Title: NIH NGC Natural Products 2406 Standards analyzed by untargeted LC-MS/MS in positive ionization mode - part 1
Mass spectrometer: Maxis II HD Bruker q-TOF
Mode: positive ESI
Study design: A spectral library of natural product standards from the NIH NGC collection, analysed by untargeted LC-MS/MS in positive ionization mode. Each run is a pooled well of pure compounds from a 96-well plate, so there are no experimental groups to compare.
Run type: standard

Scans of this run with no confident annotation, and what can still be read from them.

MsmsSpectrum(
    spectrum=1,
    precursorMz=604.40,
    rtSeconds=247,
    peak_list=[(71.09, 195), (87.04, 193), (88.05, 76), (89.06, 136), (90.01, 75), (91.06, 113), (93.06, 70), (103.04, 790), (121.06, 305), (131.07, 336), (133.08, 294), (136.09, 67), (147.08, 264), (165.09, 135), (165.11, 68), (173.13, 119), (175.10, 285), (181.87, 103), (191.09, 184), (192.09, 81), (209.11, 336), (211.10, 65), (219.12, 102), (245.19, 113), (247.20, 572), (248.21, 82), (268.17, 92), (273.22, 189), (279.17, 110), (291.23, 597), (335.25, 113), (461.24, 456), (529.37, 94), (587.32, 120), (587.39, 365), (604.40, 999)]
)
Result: Best ion formula, uncertain: C31H58NO10+. A better scan would help confirm this. Estimated probability 0.76.
Ranked candidates for C31H54O10 [M+NH4]+: CCCCCCCCCc1ccc(OCCOCCOCCOCCOCCOCCOCCOCC(=O)O)cc1, p=0.10; something else, p=0.90

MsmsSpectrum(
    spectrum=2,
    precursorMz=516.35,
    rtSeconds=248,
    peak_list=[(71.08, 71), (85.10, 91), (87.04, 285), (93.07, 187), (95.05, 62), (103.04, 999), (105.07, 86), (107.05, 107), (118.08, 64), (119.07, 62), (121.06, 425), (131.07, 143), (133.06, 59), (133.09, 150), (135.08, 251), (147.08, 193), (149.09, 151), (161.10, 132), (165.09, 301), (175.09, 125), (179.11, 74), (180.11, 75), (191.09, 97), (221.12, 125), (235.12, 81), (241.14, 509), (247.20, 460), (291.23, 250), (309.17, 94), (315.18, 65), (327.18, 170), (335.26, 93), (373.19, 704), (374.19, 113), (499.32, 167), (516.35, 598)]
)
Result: [M+NH4]+ of C27H46O8; a weak lead is CCCCCCCCCc1ccc(OCCOCCOCCOCCOCCOCC(=O)O)cc1 or something close to it. Estimated probability 0.52.
Ranked candidates for C27H46O8 [M+NH4]+: CCCCCCCCCc1ccc(OCCOCCOCCOCCOCCOCC(=O)O)cc1, p=0.42; CCC(C)CCC(CC)c1ccc(OCCOCCOCCOCCOCCOCC(=O)O)cc1, p=0.08; something else, p=0.50

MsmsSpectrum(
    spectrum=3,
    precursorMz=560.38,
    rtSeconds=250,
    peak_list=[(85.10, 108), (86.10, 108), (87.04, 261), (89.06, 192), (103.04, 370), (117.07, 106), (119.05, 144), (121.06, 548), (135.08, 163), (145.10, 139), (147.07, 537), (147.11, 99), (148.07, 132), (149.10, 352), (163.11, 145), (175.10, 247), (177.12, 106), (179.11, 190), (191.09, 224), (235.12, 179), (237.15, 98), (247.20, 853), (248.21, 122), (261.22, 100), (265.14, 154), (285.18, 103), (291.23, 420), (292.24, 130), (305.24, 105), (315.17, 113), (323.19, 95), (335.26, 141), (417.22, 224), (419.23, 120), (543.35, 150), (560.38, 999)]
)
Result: Best ion formula, uncertain: C29H54NO9+. Estimated probability 0.58.

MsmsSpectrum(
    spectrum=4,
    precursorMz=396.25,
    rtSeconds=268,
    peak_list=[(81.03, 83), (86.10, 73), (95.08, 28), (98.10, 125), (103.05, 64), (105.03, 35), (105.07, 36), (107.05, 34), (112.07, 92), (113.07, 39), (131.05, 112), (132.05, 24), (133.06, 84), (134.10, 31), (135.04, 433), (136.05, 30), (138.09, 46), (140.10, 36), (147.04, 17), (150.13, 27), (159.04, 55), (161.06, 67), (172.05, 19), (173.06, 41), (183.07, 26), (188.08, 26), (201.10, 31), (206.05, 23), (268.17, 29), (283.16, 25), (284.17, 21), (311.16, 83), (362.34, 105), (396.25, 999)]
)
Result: [M+H]+ of C25H33NO3; a weak lead is Piperchabamide c, O=C(C=CC=CCCCCCCC=Cc1ccc2c(c1)OCO2)N1CCCCC1 or something close to it. Estimated probability 0.58.
Ranked candidates for C25H33NO3 [M+H]+: Piperchabamide c, O=C(C=CC=CCCCCCCC=Cc1ccc2c(c1)OCO2)N1CCCCC1, p=0.42; O=C(C=CC=CCCCCCCCC=Cc1ccc2c(c1)OCO2)N1CCCC1 (in silico), p=0.04; something else, p=0.54

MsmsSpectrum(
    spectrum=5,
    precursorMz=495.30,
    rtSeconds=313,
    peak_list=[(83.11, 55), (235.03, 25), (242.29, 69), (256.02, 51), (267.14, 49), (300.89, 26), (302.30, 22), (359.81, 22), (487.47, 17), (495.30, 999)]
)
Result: Best ion formula, uncertain: C29H45NaO3P+. Another ion of the same compound would help confirm this.

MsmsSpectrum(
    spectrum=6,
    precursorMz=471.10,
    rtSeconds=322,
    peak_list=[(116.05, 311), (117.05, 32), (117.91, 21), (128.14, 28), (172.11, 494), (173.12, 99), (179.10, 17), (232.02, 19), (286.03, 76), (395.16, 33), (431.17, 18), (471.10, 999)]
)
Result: Reads as aluminium adduct ion (AlC17H25O12Na+). Estimated probability 0.61.

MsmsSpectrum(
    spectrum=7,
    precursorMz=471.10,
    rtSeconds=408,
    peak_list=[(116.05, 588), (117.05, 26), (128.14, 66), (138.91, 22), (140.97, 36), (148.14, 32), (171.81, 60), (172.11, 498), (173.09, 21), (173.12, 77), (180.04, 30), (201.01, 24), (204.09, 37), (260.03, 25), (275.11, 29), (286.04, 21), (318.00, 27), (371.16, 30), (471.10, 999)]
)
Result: Reads as aluminium adduct ion (AlC17H25O12Na+). Estimated probability 0.61.

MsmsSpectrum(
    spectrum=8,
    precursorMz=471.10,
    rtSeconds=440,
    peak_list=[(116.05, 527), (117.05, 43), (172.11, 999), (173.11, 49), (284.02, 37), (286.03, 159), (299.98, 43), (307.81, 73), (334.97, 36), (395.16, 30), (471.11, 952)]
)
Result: Reads as aluminium adduct ion (AlC17H25O12Na+). Estimated probability 0.61.

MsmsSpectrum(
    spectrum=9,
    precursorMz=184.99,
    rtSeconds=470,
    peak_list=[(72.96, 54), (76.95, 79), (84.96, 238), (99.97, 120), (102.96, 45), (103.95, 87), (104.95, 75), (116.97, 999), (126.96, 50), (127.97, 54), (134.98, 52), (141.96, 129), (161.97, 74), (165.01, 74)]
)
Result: Likely inorganic or metal-containing ion. A better scan would help confirm this. Estimated probability 0.60.

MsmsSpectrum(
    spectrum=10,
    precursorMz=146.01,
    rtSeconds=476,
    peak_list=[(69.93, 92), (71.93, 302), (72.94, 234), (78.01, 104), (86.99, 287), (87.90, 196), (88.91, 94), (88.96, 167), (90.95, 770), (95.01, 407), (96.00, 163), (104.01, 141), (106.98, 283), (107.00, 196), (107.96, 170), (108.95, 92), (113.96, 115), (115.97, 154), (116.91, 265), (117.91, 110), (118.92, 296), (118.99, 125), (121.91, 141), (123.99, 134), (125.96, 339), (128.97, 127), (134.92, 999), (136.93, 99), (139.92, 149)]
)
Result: Likely inorganic or metal-containing ion. A better scan would help confirm this. Estimated probability 0.58.

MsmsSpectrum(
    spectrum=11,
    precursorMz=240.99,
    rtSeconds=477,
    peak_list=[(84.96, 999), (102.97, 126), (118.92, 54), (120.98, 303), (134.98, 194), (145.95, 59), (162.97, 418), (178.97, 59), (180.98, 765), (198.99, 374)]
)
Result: Likely inorganic or metal-containing ion. Estimated probability 0.80.

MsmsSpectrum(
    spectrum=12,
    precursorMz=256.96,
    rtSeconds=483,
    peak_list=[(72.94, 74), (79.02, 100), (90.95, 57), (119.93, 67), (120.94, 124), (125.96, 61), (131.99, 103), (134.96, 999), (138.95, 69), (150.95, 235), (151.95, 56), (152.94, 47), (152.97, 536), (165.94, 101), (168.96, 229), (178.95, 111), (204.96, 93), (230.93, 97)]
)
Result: Likely inorganic or metal-containing ion. Estimated probability 0.80.
